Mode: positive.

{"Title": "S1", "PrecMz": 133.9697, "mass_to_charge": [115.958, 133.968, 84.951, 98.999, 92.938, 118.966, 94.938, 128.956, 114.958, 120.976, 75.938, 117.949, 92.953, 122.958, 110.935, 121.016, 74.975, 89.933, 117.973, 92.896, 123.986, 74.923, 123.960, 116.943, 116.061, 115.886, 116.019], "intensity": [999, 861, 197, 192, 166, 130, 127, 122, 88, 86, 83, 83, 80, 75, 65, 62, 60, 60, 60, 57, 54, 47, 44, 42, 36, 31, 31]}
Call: Reads as inorganic or metal-containing ion. A better scan would help confirm this. Confidence 0.78. Eluted at 10.1 min.

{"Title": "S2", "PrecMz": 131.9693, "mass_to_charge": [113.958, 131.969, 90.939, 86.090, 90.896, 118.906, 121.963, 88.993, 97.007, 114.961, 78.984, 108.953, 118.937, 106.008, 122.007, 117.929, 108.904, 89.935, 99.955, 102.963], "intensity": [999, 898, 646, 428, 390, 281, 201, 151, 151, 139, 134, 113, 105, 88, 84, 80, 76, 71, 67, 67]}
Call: Reads as inorganic or metal-containing ion. Confidence 0.80. Eluted at 10.1 min.

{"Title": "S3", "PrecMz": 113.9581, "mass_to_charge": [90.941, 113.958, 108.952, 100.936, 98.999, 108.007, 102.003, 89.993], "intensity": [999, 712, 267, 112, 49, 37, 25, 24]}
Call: Reads as inorganic or metal-containing ion. A better scan would help confirm this. Confidence 0.75. Eluted at 10.1 min.

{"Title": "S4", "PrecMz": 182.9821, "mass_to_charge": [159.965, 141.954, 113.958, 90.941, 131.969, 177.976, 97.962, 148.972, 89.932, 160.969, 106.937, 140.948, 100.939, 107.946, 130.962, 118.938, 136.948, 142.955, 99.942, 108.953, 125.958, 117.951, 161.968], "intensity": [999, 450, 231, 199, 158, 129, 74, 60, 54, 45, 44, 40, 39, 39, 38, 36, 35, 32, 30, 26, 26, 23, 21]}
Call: Reads as inorganic or metal-containing ion. Confidence 0.80. Eluted at 10.1 min.

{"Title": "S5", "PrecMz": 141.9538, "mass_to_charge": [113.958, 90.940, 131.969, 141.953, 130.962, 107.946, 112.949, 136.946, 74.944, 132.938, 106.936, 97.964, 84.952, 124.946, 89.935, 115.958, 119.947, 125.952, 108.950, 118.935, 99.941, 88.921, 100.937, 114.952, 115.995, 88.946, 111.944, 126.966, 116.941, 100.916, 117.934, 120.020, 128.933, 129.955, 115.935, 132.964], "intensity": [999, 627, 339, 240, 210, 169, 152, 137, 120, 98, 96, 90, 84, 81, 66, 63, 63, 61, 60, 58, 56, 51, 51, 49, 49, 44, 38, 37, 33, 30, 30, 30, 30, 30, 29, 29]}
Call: Reads as inorganic or metal-containing ion. Confidence 0.80. Eluted at 10.1 min.

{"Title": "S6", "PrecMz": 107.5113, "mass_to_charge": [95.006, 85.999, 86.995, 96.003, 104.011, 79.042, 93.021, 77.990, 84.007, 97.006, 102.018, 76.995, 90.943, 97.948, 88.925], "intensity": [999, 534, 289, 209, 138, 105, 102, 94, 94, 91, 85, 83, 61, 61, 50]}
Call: No formula scored well. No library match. Eluted at 10.1 min.

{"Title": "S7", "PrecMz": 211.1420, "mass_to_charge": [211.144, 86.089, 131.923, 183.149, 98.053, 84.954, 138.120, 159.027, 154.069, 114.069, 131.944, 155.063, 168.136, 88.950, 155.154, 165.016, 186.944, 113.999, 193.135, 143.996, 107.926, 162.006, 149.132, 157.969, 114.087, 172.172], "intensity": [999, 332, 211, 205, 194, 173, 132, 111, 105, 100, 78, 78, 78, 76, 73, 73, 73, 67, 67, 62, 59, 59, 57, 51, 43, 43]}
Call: Losses from the precursor: HNCO to 168.136. No formula scored well. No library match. Eluted at 10.2 min.

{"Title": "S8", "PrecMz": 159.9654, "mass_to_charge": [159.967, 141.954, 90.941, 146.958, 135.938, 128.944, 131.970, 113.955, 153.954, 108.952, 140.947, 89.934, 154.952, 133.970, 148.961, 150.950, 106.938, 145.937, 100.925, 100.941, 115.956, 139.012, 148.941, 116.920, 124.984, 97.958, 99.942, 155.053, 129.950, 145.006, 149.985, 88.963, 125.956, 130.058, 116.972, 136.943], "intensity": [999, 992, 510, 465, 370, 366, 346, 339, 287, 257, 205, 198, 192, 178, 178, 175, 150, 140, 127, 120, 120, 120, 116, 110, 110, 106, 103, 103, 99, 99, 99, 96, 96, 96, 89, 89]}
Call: Reads as inorganic or metal-containing ion. A better scan would help confirm this. Confidence 0.73. Eluted at 10.2 min.

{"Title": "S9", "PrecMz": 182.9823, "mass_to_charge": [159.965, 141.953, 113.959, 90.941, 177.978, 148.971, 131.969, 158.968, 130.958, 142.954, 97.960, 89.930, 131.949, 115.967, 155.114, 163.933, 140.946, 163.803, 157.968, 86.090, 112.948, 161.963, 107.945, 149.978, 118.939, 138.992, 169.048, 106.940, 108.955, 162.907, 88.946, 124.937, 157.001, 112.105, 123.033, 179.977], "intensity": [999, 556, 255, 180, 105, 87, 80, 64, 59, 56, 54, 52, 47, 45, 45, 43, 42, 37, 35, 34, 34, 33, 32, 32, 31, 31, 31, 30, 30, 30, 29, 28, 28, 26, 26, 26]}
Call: Reads as inorganic or metal-containing ion. Confidence 0.80. Eluted at 10.6 min.

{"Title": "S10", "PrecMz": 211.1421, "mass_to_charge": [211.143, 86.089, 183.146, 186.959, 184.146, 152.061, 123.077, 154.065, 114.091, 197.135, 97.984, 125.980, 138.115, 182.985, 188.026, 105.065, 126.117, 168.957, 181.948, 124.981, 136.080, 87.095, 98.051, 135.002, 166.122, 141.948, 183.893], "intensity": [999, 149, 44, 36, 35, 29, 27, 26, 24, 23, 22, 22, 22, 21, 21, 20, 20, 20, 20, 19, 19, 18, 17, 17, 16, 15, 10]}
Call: Losses from the precursor: CO to 183.146. No formula scored well. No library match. Eluted at 10.8 min.

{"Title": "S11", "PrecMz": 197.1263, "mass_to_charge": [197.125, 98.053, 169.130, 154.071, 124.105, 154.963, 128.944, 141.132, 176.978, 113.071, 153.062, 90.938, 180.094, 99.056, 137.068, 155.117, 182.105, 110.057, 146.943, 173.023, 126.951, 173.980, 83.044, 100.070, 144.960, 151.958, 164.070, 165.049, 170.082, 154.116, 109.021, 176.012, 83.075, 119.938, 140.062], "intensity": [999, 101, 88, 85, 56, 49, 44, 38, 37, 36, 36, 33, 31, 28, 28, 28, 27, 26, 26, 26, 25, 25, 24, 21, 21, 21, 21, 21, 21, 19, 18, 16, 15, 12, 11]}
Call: Losses from the precursor: CO to 169.130, C2H2O to 155.117. No formula scored well. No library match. Eluted at 10.8 min.

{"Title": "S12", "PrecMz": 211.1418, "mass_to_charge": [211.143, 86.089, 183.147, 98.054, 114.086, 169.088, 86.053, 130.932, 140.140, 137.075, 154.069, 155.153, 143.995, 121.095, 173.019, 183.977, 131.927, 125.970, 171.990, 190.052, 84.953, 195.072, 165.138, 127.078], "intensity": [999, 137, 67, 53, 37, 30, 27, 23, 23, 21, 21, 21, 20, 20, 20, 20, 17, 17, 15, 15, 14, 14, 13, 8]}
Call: Losses from the precursor: CO to 183.147. No formula scored well. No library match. Eluted at 11.3 min.

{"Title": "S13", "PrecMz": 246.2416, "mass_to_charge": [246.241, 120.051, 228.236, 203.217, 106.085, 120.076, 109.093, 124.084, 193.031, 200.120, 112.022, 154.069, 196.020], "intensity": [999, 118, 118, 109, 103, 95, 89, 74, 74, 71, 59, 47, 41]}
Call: Composition C14H32NO2+; not identified further. A better scan would help confirm this. Eluted at 11.4 min.

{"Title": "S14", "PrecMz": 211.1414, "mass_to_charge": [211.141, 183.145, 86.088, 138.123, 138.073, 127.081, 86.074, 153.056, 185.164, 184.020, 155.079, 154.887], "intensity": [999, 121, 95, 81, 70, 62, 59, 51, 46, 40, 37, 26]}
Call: Losses from the precursor: CO to 183.145, C4H8 to 155.079. No formula scored well. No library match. Eluted at 11.7 min.

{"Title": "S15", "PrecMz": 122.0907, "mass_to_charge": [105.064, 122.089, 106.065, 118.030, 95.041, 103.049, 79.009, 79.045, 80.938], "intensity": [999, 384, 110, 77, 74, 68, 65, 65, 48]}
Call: Losses from the precursor: NH3 to 105.064. No formula scored well. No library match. Eluted at 11.9 min.

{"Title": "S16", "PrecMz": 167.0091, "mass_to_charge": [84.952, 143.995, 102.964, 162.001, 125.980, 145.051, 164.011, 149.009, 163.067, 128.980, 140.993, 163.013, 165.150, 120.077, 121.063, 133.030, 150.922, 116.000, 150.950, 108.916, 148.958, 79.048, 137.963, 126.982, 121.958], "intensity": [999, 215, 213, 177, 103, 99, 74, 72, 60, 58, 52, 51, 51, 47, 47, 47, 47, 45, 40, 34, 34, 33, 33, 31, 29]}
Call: Reads as inorganic or metal-containing ion. Confidence 0.80. Eluted at 12.4 min.

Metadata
Source given for the study: Homo sapiens
Mass spectrometer: maXis
Preparation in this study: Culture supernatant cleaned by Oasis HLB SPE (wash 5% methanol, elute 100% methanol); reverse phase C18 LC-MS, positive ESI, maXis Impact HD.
Material: culture supernatant
Method: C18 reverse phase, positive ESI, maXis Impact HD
Medium: tryptic soy broth
Extract: SPE, 100% methanol elution
Setting: aerobic
Strain: Rothia dentocariosa M567
Data set: HMP cultures full set
